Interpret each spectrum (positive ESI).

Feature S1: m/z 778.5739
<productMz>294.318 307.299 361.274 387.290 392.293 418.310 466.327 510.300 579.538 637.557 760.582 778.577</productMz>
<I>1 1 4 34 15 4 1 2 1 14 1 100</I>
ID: A weak lead: PE O-40:6, C45H80NO7P, [M+H]+. Eluted at 7.3 min.
Peaks: 778.577 C45H81NO7P+ precursor | 637.557 C43H73O3+ | 510.300 C27H45NO6P+ | 387.290 C25H39O3+ | 361.274 C23H37O3+

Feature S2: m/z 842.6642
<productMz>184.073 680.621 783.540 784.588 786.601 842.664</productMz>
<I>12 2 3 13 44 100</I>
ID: C48H93NO8P+; most likely C48H92NO8P as [M+H]+. No structure assigned. Eluted at 7.3 min.
Peaks: 842.664 C48H93NO8P+ precursor | 786.601 C44H85NO8P+ loss of C4H8 | 784.588 C44H83NO8P+ loss of C4H10 | 184.073 C5H15NO4P+

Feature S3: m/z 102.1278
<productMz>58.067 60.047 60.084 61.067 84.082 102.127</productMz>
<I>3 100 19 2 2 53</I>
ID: Ion formula probably C6H16N+. Eluted at 7.4 min.

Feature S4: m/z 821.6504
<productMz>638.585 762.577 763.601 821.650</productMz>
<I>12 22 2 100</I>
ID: Probably SM 41:2;O2, C46H91N2O6P, as [M+Na]+. Eluted at 7.5 min.
Peaks: 821.650 C46H91N2NaO6P+ precursor | 763.601 C44H85NaO6P+ loss of C2H6N2 | 762.577 C43H82NNaO6P+ loss of C3H9N

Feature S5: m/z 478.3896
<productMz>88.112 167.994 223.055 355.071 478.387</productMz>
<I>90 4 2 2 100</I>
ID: Ion formula probably C29H52NO4+. Eluted at 7.5 min.
Peaks: 478.387 C29H52NO4+ precursor | 88.112 C5H14N+

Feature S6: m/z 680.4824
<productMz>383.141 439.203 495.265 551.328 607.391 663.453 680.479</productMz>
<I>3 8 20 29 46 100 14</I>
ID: Likely Tris(2,4-di-tert-butylphenyl)phosphate, CC(C)(C)c1ccc(OP(=O)(Oc2ccc(C(C)(C)C)cc2C(C)(C)C)Oc2ccc(C(C)(C)C)cc2C(C)(C)C)c(C(C)(C)C)c1 (C42H63O4P, [M+NH4]+). Eluted at 7.5 min.
Peaks: 680.479 C42H67NO4P+ precursor | 663.453 C42H64O4P+ loss of NH3 | 607.391 C38H56O4P+ loss of C4H11N | 551.328 C34H48O4P+ | 495.265 C30H40O4P+ | 439.203 C26H32O4P+
Possible structures for C42H63O4P [M+NH4]+ (probability): Tris(2,4-di-tert-butylphenyl)phosphate, CC(C)(C)c1ccc(OP(=O)(Oc2ccc(C(C)(C)C)cc2C(C)(C)C)Oc2ccc(C(C)(C)C)cc2C(C)(C)C)c(C(C)(C)C)c1 (73%) | tris(3,5-ditert-butylphenyl) phosphate, CC(C)(C)c1cc(OP(=O)(Oc2cc(C(C)(C)C)cc(C(C)(C)C)c2)Oc2cc(C(C)(C)C)cc(C(C)(C)C)c2)cc(C(C)(C)C)c1 (4%) | none of these (23%)

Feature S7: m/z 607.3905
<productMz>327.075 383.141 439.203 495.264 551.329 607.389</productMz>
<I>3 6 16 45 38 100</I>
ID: C38H56O4P+; most likely C38H55O4P as [M+H]+. No structure assigned. Eluted at 7.6 min.
Peaks: 607.389 C38H56O4P+ precursor | 551.329 C34H48O4P+ loss of C4H8 | 495.264 C30H40O4P+ | 439.203 C26H32O4P+ | 383.141 C22H24O4P+
Possible structures for C38H55O4P [M+H]+ (probability): CC(C)(C)c1ccc(OP(=O)(Oc2ccc(C(C)(C)C)cc2C(C)(C)C)Oc2ccc(C(C)(C)C)cc2C(C)(C)C)cc1 (in silico) (16%) | (2-tert-butylphenyl) bis(2,4-ditert-butylphenyl) phosphate, CC(C)(C)c1ccc(OP(=O)(Oc2ccccc2C(C)(C)C)Oc2ccc(C(C)(C)C)cc2C(C)(C)C)c(C(C)(C)C)c1 (4%) | none of these (80%)

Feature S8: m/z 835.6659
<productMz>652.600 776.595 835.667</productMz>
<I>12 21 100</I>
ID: Lipid SM 42:2;O2 (C47H93N2O6P, [M+Na]+); chains and positions are not fixed. Eluted at 7.6 min.
Peaks: 835.667 C47H93N2NaO6P+ precursor | 776.595 C44H84NNaO6P+ loss of C3H9N

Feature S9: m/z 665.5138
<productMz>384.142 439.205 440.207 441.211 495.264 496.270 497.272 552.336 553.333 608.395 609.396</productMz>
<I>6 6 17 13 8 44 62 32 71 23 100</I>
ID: The ion is C41H70NaO5+. This ion alone may not settle the call. Eluted at 7.6 min.

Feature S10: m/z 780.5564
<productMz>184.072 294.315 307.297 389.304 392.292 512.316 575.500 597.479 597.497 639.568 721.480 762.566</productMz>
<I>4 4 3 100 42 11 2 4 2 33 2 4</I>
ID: C44H79NO8P+; most likely C44H78NO8P as [M+H]+. No structure assigned. A better scan would help confirm this. Eluted at 7.6 min.
Peaks: 639.568 C43H75O3+ | 392.292 C20H43NO4P+ | 389.304 C25H41O3+ | 184.072 C5H15NO4P+

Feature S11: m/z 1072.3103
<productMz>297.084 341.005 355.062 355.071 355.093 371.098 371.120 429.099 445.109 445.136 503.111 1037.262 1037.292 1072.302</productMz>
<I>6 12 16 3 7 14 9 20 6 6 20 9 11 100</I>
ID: Likely siloxane background ion. A better scan would help confirm this. Eluted at 7.6 min.

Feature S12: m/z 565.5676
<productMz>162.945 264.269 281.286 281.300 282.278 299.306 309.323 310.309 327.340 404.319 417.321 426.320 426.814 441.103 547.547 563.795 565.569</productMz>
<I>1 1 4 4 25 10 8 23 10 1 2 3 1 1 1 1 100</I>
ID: Ion formula probably C36H73N2O2+. This spectrum alone may not be enough to confirm it. Eluted at 7.7 min.
Peaks: 565.569 C36H73N2O2+ precursor | 310.309 C20H40NO+ | 299.306 C18H39N2O+ | 282.278 C18H36NO+ | 264.269 C18H34N+
Possible structures for C36H72N2O2 [M+H]+ (probability): N-[2-(hexadecanoylamino)ethyl]octadecanamide, CCCCCCCCCCCCCCCCCC(=O)NCCNC(=O)CCCCCCCCCCCCCCC (11%) | CCCCCCCCCCCCCCCC(=O)NCCN(CC)C(=O)CCCCCCCCCCCCCCC (in silico) (5%) | none of these (84%)

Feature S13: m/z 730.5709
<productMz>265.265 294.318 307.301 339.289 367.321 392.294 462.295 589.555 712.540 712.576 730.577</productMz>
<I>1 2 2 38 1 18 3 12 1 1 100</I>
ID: A weak lead: PE O-36:2, C41H80NO7P, [M+H]+. Eluted at 7.7 min.
Peaks: 730.577 C41H81NO7P+ precursor | 589.555 C39H73O3+ | 462.295 C23H45NO6P+ | 339.289 C21H39O3+ | 307.301 C21H39O+

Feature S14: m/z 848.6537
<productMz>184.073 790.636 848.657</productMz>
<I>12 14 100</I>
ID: Ion formula probably C50H91NO7P+. A better scan would help confirm this. Eluted at 7.7 min.

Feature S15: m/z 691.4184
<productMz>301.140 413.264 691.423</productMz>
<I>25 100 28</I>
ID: Ion formula probably C40H60NaO8+. Eluted at 7.9 min.
Peaks: 691.423 C40H60NaO8+ precursor | 413.264 C24H38NaO4+ | 301.140 C16H22NaO4+

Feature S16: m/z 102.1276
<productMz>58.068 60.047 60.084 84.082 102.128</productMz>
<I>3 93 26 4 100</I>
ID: Ion formula probably C6H16N+. Eluted at 8.0 min.

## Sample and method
Organism or sample type: Homo sapiens
Neuropathy: Neuropathy
Material: plasma
Method: reversed-phase LC-MS QTOF positive mode
Clinical group: Pre-diabetic
Data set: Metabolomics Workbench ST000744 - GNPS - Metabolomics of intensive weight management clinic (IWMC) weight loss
